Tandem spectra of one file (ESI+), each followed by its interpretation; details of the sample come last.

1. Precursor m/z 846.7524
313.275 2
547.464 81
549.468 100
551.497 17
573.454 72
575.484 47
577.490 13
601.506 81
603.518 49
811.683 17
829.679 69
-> The ion is C53H100NO6+. This scan alone may not settle the call. Much of the strong signal is not assigned to this ion. tR 27.2 min.

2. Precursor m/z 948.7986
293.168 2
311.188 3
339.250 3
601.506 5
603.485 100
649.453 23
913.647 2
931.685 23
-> Best ion formula, uncertain: C61H106NO6+. This scan alone may not settle the call. (p = 0.70). tR 27.3 min.
Assigned peaks: m/z 603.485 C37H65NO5+•

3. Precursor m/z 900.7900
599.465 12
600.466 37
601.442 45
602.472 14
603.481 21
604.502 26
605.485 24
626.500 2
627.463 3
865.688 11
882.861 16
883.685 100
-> Best ion formula, uncertain: C57H104NO6+. The selected precursor is its M+2 isotope peak. tR 27.3 min.

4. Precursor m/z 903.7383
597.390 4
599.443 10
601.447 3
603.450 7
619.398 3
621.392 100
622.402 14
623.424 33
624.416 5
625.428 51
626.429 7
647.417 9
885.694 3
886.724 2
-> The ion is C57H100NaO6+. This scan alone may not settle the call. Much of the strong signal is not assigned to this ion. tR 27.3 min.

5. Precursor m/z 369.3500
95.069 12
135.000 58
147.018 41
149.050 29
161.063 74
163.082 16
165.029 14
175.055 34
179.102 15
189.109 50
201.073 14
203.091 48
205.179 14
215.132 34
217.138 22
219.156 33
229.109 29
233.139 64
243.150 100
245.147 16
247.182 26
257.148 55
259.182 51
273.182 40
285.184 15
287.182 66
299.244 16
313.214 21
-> The ion is C27H45+. This scan alone may not settle the call. Much of the strong signal is not assigned to this ion. tR 27.4 min.

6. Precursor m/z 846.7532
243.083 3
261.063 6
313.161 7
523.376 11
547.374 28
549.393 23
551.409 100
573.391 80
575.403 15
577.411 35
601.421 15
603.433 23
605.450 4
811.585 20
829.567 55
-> Best ion formula, uncertain: C53H100NO6+. This scan alone may not settle the call. Much of the strong signal is not assigned to this ion. tR 27.4 min.

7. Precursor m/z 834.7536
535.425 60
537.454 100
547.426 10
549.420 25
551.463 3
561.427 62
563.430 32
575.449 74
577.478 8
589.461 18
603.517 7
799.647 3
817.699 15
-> The ion is C52H100NO6+. This scan alone may not settle the call. Much of the strong signal is not assigned to this ion. tR 27.4 min.

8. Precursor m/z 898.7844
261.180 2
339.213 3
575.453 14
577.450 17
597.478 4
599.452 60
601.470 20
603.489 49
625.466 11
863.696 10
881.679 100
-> Best ion formula, uncertain: C57H104NO6+. tR 27.4 min.

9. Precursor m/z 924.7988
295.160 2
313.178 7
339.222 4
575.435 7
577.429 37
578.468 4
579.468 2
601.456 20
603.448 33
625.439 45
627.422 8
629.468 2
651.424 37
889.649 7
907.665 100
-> Best ion formula, uncertain: C59H106NO6+. This scan alone may not settle the call. Much of the strong signal is not assigned to this ion. tR 27.4 min.

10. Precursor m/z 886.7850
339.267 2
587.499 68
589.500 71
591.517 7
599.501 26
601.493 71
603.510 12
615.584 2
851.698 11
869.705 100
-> Best ion formula, uncertain: C56H104NO6+. Much of the strong signal is not assigned to this ion. tR 27.4 min.

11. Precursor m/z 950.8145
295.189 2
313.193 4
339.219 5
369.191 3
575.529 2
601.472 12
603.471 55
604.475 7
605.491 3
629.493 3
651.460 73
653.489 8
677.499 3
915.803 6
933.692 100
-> Best ion formula, uncertain: C61H108NO6+. This scan alone may not settle the call. Much of the strong signal is not assigned to this ion. tR 27.5 min.

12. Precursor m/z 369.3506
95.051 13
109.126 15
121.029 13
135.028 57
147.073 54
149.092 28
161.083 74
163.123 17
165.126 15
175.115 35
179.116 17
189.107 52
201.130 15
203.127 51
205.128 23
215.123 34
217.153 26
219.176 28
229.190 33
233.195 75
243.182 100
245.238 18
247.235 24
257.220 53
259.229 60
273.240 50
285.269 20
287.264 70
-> Best ion formula, uncertain: C27H45+. This scan alone may not settle the call. Much of the strong signal is not assigned to this ion. tR 27.5 min.

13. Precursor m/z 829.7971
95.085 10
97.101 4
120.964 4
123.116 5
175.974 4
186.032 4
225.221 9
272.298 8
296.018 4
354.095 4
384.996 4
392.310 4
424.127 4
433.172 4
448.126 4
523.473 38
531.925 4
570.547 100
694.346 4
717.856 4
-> By mass alone: 123.116 C9H15+, 95.085 C7H11+. No formula scored well. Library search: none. tR 27.5 min.

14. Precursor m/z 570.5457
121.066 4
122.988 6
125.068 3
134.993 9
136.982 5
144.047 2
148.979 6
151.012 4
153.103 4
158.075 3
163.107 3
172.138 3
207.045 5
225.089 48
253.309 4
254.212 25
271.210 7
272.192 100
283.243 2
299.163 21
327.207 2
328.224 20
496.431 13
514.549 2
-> Best ion formula, uncertain: C35H72NO4+. This scan alone may not settle the call. tR 27.5 min.

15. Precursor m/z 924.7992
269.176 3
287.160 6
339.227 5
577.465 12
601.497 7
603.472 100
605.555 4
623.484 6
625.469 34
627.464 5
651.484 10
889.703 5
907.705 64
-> The ion is C59H106NO6+. This scan alone may not settle the call. Much of the strong signal is not assigned to this ion. tR 27.6 min.

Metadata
Organism or sample type: Homo sapiens
Instrument: LTQ Velos ETD
Clinical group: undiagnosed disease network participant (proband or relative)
Material: blood plasma
Method: LC-MS/MS lipidomics, positive mode
Dataset: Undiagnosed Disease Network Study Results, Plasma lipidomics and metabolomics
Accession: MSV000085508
